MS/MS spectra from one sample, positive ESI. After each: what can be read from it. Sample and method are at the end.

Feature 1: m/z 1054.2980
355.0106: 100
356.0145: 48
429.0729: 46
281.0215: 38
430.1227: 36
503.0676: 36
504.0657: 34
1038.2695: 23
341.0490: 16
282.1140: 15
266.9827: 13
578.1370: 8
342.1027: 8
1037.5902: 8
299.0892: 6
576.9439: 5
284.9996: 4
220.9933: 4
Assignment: Reads as siloxane background ion. A better scan would help confirm this. (p = 0.93). Retention time: 1499 s.

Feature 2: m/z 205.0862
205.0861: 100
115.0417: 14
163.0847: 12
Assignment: Composition C12H13O3+; not identified further. A better scan would help confirm this. Retention time: 1506 s.

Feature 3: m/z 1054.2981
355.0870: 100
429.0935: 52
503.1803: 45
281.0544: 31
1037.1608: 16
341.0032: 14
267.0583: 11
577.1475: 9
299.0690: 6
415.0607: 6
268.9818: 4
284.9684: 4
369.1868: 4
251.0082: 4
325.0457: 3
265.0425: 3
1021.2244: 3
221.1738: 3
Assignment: Reads as siloxane background ion. A better scan would help confirm this. (p = 0.93). Retention time: 1509 s.

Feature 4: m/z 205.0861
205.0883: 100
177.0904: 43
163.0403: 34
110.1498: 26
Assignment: Best ion formula, uncertain: C12H13O3+. (p = 0.89). Retention time: 1536 s.
Structure candidates for C12H12O3 [M+H]+, most likely first: 5-hydroxy-2,2-dimethylchromene-6-carbaldehyde, CC1(C)C=Cc2c(ccc(C=O)c2O)O1 (0.07); 1-(2,3-dihydro-1,4-benzodioxin-5-yl)but-3-en-1-one, C=CCC(=O)c1cccc2c1OCCO2 (0.04); none of these (0.89)
Fragment ions: m/z 205.0883 C12H13O3+ precursor; m/z 177.0904 C11H13O2+ (CO lost); m/z 163.0403 C9H7O3+ (C3H6 lost)

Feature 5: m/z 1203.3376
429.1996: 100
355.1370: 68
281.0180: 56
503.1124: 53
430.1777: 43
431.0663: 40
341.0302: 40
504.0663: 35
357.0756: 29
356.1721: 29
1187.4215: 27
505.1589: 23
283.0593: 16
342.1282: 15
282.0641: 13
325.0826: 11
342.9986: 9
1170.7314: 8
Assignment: Reads as siloxane background ion. A better scan would help confirm this. (p = 0.93). Retention time: 1552 s.

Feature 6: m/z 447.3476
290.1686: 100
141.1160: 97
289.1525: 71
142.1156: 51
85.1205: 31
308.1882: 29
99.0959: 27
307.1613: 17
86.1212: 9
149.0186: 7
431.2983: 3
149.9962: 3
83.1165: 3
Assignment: Best ion formula, uncertain: C28H47O4+. A better scan would help confirm this. Some main peaks are unassigned, so the spectrum may be mixed. Retention time: 1476 s.

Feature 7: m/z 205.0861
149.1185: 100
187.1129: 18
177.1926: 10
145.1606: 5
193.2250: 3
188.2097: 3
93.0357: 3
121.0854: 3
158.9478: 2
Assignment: Best ion formula, uncertain: C12H13O3+. A better scan would help confirm this. Some main peaks are unassigned, so the spectrum may be mixed. Retention time: 1522 s.

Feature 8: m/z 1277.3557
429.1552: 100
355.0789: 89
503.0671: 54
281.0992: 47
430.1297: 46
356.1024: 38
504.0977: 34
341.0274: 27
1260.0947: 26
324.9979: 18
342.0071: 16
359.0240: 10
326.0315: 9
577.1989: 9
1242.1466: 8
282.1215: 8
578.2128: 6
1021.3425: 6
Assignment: Reads as siloxane background ion. A better scan would help confirm this. (p = 0.93). Retention time: 1571 s.

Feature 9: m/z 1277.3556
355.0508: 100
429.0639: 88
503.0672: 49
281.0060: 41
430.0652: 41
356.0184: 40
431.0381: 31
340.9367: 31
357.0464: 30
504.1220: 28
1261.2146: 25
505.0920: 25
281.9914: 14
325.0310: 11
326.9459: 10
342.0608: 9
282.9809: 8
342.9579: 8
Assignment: Reads as siloxane background ion. A better scan would help confirm this. (p = 0.93). Retention time: 1561 s.

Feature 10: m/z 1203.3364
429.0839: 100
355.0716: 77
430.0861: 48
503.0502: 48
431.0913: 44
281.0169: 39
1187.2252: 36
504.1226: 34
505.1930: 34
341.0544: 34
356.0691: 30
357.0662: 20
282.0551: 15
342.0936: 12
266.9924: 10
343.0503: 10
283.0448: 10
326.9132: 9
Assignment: Reads as siloxane background ion. A better scan would help confirm this. (p = 0.93). Retention time: 1543 s.

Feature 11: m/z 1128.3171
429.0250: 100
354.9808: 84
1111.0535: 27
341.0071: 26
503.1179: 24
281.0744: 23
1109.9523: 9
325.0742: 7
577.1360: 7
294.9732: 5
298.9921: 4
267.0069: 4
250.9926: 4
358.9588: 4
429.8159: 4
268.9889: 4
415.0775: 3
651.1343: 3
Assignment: Reads as siloxane background ion. A better scan would help confirm this. (p = 0.93). Retention time: 1533 s.

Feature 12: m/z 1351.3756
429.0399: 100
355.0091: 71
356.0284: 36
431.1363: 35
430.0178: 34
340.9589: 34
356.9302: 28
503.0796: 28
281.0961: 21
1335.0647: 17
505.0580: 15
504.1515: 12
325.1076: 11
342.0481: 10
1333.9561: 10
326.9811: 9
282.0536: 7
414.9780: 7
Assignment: Reads as siloxane background ion. A better scan would help confirm this. (p = 0.93). Retention time: 1590 s.

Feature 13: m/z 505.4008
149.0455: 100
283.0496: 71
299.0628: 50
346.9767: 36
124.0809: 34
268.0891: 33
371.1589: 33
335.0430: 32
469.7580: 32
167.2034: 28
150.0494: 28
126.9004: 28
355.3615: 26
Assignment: Best ion formula, uncertain: C30H53N2O4+. A better scan would help confirm this. Retention time: 1494 s.

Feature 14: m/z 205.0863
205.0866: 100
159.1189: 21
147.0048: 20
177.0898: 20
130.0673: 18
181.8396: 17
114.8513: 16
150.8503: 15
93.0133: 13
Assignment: Best ion formula, uncertain: C12H13O3+. A better scan would help confirm this. Retention time: 1555 s.

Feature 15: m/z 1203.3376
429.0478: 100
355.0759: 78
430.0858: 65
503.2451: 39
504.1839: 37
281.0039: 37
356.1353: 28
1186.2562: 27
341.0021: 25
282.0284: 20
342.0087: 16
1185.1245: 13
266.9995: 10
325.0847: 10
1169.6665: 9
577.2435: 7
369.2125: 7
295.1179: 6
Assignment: Reads as siloxane background ion. A better scan would help confirm this. (p = 0.93). Retention time: 1552 s.

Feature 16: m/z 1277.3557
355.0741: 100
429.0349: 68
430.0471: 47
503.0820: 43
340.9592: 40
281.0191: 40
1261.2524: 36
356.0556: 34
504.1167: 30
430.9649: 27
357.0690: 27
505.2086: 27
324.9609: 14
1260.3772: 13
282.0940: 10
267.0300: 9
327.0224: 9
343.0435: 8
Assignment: Reads as siloxane background ion. A better scan would help confirm this. (p = 0.93). Retention time: 1571 s.

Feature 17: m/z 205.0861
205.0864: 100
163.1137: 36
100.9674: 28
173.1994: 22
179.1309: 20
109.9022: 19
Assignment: Composition C12H13O3+; not identified further. A better scan would help confirm this. Retention time: 1574 s.

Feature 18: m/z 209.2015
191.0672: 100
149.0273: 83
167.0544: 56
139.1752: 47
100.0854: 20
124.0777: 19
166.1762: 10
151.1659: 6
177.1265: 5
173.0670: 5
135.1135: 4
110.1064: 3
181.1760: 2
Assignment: Composition C13H25N2+; not identified further. A better scan would help confirm this. Some main peaks are unassigned, so the spectrum may be mixed. Retention time: 1575 s.

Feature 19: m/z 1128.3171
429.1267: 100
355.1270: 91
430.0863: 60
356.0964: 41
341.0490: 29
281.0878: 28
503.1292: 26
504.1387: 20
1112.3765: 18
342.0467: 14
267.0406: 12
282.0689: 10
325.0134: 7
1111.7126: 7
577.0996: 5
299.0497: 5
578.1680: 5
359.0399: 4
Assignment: Reads as siloxane background ion. A better scan would help confirm this. (p = 0.93). Retention time: 1522 s.

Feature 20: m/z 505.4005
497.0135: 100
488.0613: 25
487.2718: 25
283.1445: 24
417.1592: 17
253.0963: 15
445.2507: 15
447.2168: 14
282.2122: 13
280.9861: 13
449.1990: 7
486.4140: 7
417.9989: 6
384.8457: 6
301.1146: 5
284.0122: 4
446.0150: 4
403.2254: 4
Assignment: Best ion formula, uncertain: C30H53N2O4+. A better scan would help confirm this. Some main peaks are unassigned, so the spectrum may be mixed. Retention time: 1536 s.

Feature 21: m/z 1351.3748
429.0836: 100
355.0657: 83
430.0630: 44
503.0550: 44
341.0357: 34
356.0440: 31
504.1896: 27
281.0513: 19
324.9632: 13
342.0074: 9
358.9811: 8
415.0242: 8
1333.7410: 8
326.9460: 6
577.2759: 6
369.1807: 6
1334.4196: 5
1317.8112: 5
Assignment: Reads as siloxane background ion. A better scan would help confirm this. (p = 0.93). Retention time: 1580 s.

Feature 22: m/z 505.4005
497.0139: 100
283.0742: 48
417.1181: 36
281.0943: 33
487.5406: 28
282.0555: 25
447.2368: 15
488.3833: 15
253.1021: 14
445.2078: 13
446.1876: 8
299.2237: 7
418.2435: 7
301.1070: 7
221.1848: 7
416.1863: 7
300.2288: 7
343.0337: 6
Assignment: Reads as siloxane background ion. A better scan would help confirm this. (p = 0.93). Retention time: 1570 s.

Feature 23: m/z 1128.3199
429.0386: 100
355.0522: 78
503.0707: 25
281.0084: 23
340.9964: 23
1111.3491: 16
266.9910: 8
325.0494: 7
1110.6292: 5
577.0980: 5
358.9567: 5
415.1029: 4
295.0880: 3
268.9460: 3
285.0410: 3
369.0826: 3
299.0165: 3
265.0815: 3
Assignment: Reads as siloxane background ion. A better scan would help confirm this. (p = 0.93). Retention time: 1524 s.

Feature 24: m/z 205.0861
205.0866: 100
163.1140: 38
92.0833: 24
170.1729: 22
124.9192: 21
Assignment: Best ion formula, uncertain: C12H13O3+. A better scan would help confirm this. Retention time: 1522 s.

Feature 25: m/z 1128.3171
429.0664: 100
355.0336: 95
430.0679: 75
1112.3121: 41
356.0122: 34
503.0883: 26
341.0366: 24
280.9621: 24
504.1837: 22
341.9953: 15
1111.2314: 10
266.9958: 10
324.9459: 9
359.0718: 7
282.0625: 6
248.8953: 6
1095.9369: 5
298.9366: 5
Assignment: Reads as siloxane background ion. A better scan would help confirm this. (p = 0.93). Retention time: 1532 s.

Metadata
MS platform: LTQ Velos ETD
This injection: method: lipidomics LC-MS/MS positive mode; run type: blank
Project: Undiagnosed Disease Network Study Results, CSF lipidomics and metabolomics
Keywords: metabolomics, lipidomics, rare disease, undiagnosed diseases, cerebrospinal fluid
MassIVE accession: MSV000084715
